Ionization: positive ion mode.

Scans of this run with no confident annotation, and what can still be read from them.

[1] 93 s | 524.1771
ions = [(303.0850, 9999, "C16H15O6+"), (435.1358, 1265, "C17H25NO12+•"), (304.0899, 1250), (327.1395, 774), (298.0822, 759), (522.2734, 669), (280.0368, 536), (324.1057, 536), (287.0257, 521, "C7H11O12+"), (245.0795, 491, "C14H13O4+"), (342.6610, 491), (248.1807, 476), (365.1444, 476, "C15H25O10+ (C9H5NO2 lost)"), (136.0475, 461), (435.1059, 461, "C24H19O8+ (H11NO4 lost)"), (154.0842, 446), (115.0874, 431), (191.0004, 431), (137.0547, 387), (238.1076, 372), (254.0663, 372), (336.1146, 372)]
What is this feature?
Likely formula C24H26O12 ([M+NH4]+, ion C24H30NO12+). Confidence 0.79.

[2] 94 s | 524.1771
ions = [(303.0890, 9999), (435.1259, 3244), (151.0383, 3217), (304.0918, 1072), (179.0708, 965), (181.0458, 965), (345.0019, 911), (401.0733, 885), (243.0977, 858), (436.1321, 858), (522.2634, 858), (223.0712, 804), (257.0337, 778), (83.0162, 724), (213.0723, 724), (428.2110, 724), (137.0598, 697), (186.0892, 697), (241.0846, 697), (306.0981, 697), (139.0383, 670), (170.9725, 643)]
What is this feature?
Tentative composition C24H30NO12+. A better scan would help confirm this.

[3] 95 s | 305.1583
ions = [(305.1562, 9999, "precursor"), (137.0595, 8627, "C8H9O2+ (C4H17NaO5 lost)"), (138.0635, 1590), (285.1232, 284)]
Identity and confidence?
Tentatively Hexaethylene glycol, OCCOCCOCCOCCOCCOCCO or a related isomer (C12H26O7, [M+Na]+). This ion alone may not settle the call. Confidence 0.62.

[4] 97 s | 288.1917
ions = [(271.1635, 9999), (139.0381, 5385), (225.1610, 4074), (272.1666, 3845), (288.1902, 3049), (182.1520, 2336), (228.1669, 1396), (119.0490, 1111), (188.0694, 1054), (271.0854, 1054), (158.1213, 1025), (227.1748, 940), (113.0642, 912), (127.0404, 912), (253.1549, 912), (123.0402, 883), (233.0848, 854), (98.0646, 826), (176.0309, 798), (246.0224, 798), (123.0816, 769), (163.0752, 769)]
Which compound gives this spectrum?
Tentative composition C13H26N3O4+. A better scan would help confirm this.

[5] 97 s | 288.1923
ions = [(271.1655, 9999, "C13H23N2O4+ (NH3 lost)"), (225.1581, 3842), (288.1919, 3188, "precursor"), (272.1697, 2441), (139.0381, 1566, "C7H7O3+ (C6H19N3O lost)"), (182.1508, 1129), (227.1715, 1001), (183.0981, 911), (226.1535, 856), (123.0423, 838), (243.1029, 765), (245.1935, 747), (113.0659, 710), (160.0546, 655), (180.0694, 655), (207.0670, 619), (154.0836, 601), (251.0850, 601), (145.0266, 565), (159.0007, 547), (165.0528, 547), (131.0678, 528)]
What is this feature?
Likely formula C13H25N3O4 ([M+H]+, ion C13H26N3O4+). A better scan would help confirm this. Confidence 0.74.

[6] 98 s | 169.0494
ions = [(169.0496, 9999, "precursor"), (141.0537, 4155, "C7H9O3+ (CO lost)"), (126.0311, 1515, "C6H6O3+•"), (109.0283, 1056, "C6H5O2+ (C2H4O2 lost)"), (142.0565, 757), (111.0066, 710, "C5H3O3+ (C3H6O lost)"), (109.0637, 379), (125.0612, 276), (137.0525, 178), (129.0395, 145), (85.0285, 136), (99.0814, 136), (108.0212, 126), (127.0343, 126), (128.9878, 126)]
What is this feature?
[M+H]+ of C8H8O4; best candidate, uncertain: 2,6-Dimethoxyquinone, COC1=CC(=O)C=C(OC)C1=O. Class: Organooxygen compounds. A better scan would help confirm this. Confidence 0.68.
Chance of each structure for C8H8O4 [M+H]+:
  2,6-Dimethoxyquinone, COC1=CC(=O)C=C(OC)C1=O 68%
  2,5-Dimethoxy-1,4-benzoquinone, COC1=CC(=O)C(OC)=CC1=O 7%
  3,5-dimethoxycyclohexa-3,5-diene-1,2-dione, COC1=CC(=O)C(=O)C(OC)=C1 3%
  4,5-dimethoxycyclohexa-3,5-diene-1,2-dione, COC1=CC(=O)C(=O)C=C1OC 3%
  not listed 19%

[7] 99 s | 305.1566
ions = [(305.1565, 9999, "precursor"), (137.0591, 5571, "C8H9O2+ (C4H17NaO5 lost)"), (138.0623, 853), (273.1114, 243), (94.0413, 179), (181.0679, 177), (303.1171, 168)]
Which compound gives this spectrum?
[M+Na]+ of C12H26O7; best candidate, uncertain: Hexaethylene glycol, OCCOCCOCCOCCOCCOCCO. This ion alone may not settle the call. Confidence 0.52.

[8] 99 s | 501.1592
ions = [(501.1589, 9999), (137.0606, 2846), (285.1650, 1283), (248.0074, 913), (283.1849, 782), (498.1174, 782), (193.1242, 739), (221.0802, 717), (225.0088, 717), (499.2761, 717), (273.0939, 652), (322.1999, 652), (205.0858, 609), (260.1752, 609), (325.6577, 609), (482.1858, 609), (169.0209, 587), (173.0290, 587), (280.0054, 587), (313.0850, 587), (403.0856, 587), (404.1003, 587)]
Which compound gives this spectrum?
Tentative composition C20H30NaO13+. A better scan would help confirm this.

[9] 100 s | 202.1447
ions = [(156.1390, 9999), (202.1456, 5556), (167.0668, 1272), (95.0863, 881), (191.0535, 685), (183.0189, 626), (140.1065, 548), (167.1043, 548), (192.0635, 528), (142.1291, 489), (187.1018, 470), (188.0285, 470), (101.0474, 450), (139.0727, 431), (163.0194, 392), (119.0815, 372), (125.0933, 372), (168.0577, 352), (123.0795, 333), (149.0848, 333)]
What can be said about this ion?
Neutral losses: CH2O2 to 156.1390. Tentative formulas, best first: C10H20NO3+, score 0.52. If right, neutral C10H19NO3, [M+H]+. Assuming C10H20NO3+: fragments: 156.1390 C9H18NO+, 140.1065 C8H14NO+, 95.0863 C7H11+. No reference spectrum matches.

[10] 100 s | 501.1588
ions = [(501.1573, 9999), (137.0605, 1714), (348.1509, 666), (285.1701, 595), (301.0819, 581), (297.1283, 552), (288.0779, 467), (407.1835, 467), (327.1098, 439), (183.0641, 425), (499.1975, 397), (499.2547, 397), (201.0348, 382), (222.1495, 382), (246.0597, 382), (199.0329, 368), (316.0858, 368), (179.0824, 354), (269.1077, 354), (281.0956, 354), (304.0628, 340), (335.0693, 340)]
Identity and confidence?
Tentative composition C20H30NaO13+. A better scan would help confirm this.

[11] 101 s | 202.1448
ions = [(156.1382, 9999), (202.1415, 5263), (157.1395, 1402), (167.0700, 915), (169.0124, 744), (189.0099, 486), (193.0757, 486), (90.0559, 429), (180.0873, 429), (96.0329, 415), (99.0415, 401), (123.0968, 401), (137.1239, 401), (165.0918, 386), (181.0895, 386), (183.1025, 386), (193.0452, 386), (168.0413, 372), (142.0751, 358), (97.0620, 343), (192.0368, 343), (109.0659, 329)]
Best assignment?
Neutral losses: CH2O2 to 156.1382. By mass alone: 156.1382 C9H18NO+. Tentative formulas, best first: C10H20NO3+, score 0.20. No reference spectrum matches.

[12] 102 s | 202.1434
ions = [(156.1388, 9999, "C9H18NO+ (CH2O2 lost)"), (202.1447, 7983, "precursor"), (85.0277, 1175, "C4H5O2+ (C6H15NO lost)"), (142.1263, 748), (191.0589, 748), (183.0648, 702), (95.0841, 641), (169.9725, 550), (84.9592, 489), (101.0611, 458), (128.0272, 428), (156.1019, 428, "C8H14NO2+ (C2H6O lost)"), (177.0076, 428), (179.0459, 428), (130.0077, 412), (141.0799, 412), (157.1452, 366), (160.0132, 366), (185.0152, 366), (123.0787, 351), (128.9830, 351), (140.0529, 351)]
Best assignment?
Likely formula C10H19NO3 ([M+H]+, ion C10H20NO3+). Confidence 0.83.

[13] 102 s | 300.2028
ions = [(137.0597, 9999, "C8H9O2+ (C4H21NO5 lost)"), (283.1726, 9062), (89.0601, 5195, "C4H9O2+"), (284.1756, 1737), (211.0792, 1158), (122.0388, 1056), (177.1110, 868), (281.1364, 818), (199.0825, 801), (283.1205, 801), (195.1186, 784), (281.1046, 715), (273.1056, 665), (133.0847, 648), (133.0678, 630), (151.0977, 613), (293.0681, 613), (137.0315, 596), (151.0725, 596), (168.1107, 596), (280.2015, 596), (115.9478, 579)]
Identity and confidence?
Tentative composition C12H30NO7+. A better scan would help confirm this. Confidence 0.64.
Chance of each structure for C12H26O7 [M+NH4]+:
  Hexaethylene glycol, OCCOCCOCCOCCOCCOCCO 19%
  not listed 81%

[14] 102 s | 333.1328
ions = [(167.0701, 9999, "C9H11O3+ (C9H10O3 lost)"), (137.0611, 5292), (122.0363, 1301, "C7H6O2+•"), (238.0617, 993), (138.0435, 908), (123.0440, 856, "C7H7O2+"), (182.0717, 736), (303.1183, 719), (331.1237, 651), (137.0372, 582), (185.0805, 582, "C9H13O4+ (C9H8O2 lost)"), (317.1224, 582), (182.0894, 565), (283.0969, 565, "C17H15O4+ (CH6O2 lost)"), (242.1151, 531), (304.1528, 531), (169.0671, 514), (202.0598, 514), (315.1281, 514), (331.2159, 514), (161.0622, 496), (144.0470, 479)]
What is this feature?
Tentative composition C18H21O6+. Confidence 0.89.

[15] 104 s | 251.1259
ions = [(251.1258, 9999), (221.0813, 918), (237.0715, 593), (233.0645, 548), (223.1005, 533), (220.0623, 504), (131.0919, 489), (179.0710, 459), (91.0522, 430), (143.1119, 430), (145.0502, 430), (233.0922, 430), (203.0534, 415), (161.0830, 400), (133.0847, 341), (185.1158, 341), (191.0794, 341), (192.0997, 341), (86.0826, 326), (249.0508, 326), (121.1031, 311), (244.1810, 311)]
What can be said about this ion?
Tentative composition C12H20NaO4+. A better scan would help confirm this.

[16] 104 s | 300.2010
ions = [(283.1750, 9999, "C12H27O7+ (NH3 lost)"), (137.0596, 8124, "C8H9O2+ (C4H21NO5 lost)"), (89.0590, 2600, "C4H9O2+"), (133.0835, 2514), (177.1125, 1057), (284.1758, 1019), (181.0675, 648), (149.0614, 552), (134.0882, 524), (197.1329, 495), (254.1794, 486), (298.1670, 486), (273.1038, 428), (212.0958, 381), (259.0785, 352), (263.1785, 352), (300.2010, 333, "precursor"), (95.0493, 324), (144.0936, 324), (173.0208, 314), (253.0806, 314), (116.0725, 305)]
What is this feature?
Tentative composition C12H30NO7+. A better scan would help confirm this. Confidence 0.69.
Chance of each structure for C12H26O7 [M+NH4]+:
  Hexaethylene glycol, OCCOCCOCCOCCOCCOCCO 22%
  not listed 78%

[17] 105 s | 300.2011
ions = [(137.0597, 9999, "C8H9O2+ (C4H21NO5 lost)"), (283.1757, 7929, "C12H27O7+ (NH3 lost)"), (89.0578, 2588), (133.0887, 2544, "C9H11N+•"), (284.1779, 2224), (195.1233, 991, "C8H19O5+ (C4H11NO2 lost)"), (273.1083, 738), (122.0331, 727), (254.1820, 661), (283.1385, 628), (183.0592, 573), (251.1244, 539), (213.0901, 507), (162.0668, 463), (167.0659, 407), (298.1820, 407), (170.0964, 385), (195.0486, 385), (203.0823, 330), (185.0757, 319), (227.7422, 319), (149.0604, 308)]
Best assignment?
Tentative composition C12H30NO7+. A better scan would help confirm this. Confidence 0.70.
Chance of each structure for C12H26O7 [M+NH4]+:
  Hexaethylene glycol, OCCOCCOCCOCCOCCOCCO 22%
  not listed 78%

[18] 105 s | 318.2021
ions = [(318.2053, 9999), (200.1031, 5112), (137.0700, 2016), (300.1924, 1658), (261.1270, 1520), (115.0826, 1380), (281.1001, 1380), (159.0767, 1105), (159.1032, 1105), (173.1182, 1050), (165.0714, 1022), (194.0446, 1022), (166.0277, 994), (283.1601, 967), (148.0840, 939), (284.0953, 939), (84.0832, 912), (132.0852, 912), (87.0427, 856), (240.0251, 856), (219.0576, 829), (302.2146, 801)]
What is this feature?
Neutral losses: H2O to 300.1924. Tentative formulas, best first: C14H28N3O5+, score 0.49. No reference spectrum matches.

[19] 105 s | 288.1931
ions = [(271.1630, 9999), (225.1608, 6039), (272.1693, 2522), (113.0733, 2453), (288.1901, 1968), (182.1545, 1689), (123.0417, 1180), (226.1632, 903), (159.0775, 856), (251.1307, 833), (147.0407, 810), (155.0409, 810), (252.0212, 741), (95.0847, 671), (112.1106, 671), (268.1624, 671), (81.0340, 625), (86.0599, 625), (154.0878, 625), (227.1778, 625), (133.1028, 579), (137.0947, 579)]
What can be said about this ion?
The ion is C13H26N3O4+. A better scan would help confirm this.

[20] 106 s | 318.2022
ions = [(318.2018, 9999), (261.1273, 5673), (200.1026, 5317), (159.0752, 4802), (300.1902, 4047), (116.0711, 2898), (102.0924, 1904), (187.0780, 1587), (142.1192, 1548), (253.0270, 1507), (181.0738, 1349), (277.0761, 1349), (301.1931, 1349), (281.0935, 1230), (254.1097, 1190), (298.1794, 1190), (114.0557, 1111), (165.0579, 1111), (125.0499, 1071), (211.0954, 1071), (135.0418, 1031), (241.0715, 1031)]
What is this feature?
Tentative composition C14H28N3O5+. This spectrum alone may not be enough to confirm it.

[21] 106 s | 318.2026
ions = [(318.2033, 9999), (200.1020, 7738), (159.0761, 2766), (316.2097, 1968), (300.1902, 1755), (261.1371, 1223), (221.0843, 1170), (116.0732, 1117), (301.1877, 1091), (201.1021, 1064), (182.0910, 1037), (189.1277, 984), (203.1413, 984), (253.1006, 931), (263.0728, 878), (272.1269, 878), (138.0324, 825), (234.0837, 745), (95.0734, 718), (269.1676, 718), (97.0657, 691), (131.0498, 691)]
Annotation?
Tentative formulas, best first: C14H28N3O5+, score 0.63. If right, neutral C14H27N3O5, [M+H]+. Assuming C14H28N3O5+: fragments: 300.1902 C14H26N3O4+, 201.1021 C12H13N2O+, 200.1020 C8H14N3O3+, 189.1277 C13H17O+, 159.0761 C6H11N2O3+, 131.0498 C9H7O+, 97.0657 C6H9O+. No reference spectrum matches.

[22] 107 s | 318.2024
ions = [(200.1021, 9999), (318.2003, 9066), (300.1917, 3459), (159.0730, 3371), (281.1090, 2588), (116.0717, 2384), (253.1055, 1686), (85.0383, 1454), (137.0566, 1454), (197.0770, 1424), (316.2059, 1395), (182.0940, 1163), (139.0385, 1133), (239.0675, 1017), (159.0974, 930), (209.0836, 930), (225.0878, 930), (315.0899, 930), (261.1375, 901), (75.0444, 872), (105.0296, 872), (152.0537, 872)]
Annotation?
Neutral losses: H2O to 300.1917. By mass alone: 75.0444 C3H7O2+. No confident formula. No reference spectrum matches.
